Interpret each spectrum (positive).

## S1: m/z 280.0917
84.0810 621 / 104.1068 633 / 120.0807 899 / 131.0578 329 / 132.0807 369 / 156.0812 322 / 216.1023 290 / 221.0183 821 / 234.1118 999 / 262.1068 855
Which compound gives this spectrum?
Neutral losses: C3H9N to 221.0183. Assigned ions: 221.0183 C5H11NaO6P+, 120.0807 C8H10N+. Tentative composition C8H20NNaO6P+. Class: Glycerophospholipids. Observed at 30 s.

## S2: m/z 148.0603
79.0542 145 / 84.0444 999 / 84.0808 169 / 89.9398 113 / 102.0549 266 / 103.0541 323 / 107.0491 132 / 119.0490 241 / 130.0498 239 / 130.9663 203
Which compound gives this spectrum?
Neutral losses: H2O to 130.0498, CH2O2 to 102.0549, CH2O2 + H2O to 84.0444. Fragment formulas: 130.0498 C5H8NO3+, 102.0549 C4H8NO2+, 84.0444 C4H6NO+. [M+H]+ of C5H9NO4, probably glutamic acid, NC(CCC(=O)O)C(=O)O. Class: Carboxylic acids and derivatives. Observed at 28 s.
Candidates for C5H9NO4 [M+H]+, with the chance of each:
- 83% glutamic acid, NC(CCC(=O)O)C(=O)O
- 17% something else

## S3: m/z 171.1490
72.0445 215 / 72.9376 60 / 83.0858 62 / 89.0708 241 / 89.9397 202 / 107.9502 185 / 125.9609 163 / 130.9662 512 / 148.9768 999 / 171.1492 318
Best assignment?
Fragments: 89.0708 C3H9N2O+, 72.0445 C3H6NO+. Tentative composition C9H19N2O+. Much of the strong signal is not assigned to this ion. Observed at 11 s.

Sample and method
Organism: Rattus
Mass spectrometer: Q Exactive
Preparation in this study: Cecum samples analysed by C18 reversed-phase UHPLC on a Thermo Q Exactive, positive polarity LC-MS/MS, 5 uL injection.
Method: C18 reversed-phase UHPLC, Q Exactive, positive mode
Material: cecum
Study: SEED - Rat Cecum
Accession: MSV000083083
